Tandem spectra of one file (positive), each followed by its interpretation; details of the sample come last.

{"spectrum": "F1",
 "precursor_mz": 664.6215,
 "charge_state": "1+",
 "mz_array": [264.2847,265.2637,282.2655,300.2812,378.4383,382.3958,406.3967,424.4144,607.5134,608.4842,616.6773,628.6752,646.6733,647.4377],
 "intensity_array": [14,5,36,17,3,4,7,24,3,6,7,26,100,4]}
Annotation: Composition C42H82NO4+; not identified further. A better scan would help confirm this. Some main peaks are unassigned, so the spectrum may be mixed. Retention 23.9 min.

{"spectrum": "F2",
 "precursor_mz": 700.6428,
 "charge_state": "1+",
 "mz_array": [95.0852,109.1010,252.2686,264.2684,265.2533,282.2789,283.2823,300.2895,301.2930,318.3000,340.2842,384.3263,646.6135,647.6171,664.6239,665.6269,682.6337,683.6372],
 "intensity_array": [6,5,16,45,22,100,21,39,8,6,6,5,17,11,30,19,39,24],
 "annotation": ["C7H11+","C8H13+","C17H34N+","C18H34N+","","C18H36NO+","","C18H38NO2+","","C18H40NO3+","C20H38NO3+","C26H42NO+","C42H80NO3+ loss of 3 H2O","","C42H82NO4+ loss of 2 H2O","","C42H84NO5+ loss of H2O",""]}
Annotation: Ion C42H86NO6+, likely [M+H]+ of C42H85NO6; structure open. Likely class: Sphingolipids. (p = 0.99). Retention 24.0 min.

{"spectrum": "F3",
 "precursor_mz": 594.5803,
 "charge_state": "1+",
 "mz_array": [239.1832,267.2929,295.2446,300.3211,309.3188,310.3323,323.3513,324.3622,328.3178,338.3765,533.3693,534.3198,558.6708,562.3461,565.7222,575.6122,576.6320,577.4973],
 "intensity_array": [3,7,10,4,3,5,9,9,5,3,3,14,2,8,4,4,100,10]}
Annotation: Best ion formula, uncertain: C38H76NO3+. Retention 23.9 min.

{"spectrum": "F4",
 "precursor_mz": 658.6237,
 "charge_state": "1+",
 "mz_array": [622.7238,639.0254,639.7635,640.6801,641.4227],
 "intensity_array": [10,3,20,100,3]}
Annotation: Composition C40H82NO5+; not identified further. The selected precursor is its M+2 isotope peak. Retention 23.9 min.

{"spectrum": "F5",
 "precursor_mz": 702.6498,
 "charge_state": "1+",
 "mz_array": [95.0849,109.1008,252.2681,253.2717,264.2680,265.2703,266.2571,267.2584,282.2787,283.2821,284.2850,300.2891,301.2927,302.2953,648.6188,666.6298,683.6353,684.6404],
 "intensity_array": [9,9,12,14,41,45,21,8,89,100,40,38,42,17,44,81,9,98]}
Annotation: Composition C42H86NO6+; not identified further. The selected precursor is its M+2 isotope peak. Retention 24.0 min.

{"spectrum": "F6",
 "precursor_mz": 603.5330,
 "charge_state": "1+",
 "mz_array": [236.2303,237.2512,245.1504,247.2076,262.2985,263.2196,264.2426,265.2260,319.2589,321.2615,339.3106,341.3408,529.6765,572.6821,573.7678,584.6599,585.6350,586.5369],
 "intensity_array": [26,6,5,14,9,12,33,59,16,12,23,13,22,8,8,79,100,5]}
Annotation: Best ion formula, uncertain: C39H71O4+. Retention 23.8 min.

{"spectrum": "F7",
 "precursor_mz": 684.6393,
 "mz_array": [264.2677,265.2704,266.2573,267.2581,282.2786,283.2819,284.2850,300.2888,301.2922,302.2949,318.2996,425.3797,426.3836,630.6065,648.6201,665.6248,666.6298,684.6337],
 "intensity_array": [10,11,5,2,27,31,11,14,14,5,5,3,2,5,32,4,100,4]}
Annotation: Composition C42H84NO5+; not identified further. The selected precursor is its M+2 isotope peak. Retention 23.8 min.

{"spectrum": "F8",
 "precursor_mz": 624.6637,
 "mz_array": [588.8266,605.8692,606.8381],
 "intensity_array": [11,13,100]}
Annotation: Reads as inorganic or metal-containing ion. A better scan would help confirm this. (p = 0.78). Retention 24.0 min.

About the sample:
Source given for the study: soil microbial community
Acquired on: LTQ Orbitrap Velos Pro
Time: 20 min after wet-up
Material: arid grassland soil
Method: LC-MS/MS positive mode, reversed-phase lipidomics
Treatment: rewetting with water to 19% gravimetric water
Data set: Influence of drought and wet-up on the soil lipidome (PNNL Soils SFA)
